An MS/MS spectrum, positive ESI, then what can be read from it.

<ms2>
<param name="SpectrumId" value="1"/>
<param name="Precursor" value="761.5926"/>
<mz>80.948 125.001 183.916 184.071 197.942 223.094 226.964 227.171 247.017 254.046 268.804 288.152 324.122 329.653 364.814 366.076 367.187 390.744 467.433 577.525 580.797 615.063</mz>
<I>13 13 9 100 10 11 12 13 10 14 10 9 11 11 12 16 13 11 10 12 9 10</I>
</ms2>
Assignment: Ion formula probably C45H82N2O5P+. RT 388 s.

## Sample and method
MS platform: maXis
Run type: blank
Method: C18 reversed-phase, positive ESI, maXis qTOF
Project: Cross Sectional CF Sputum Samples
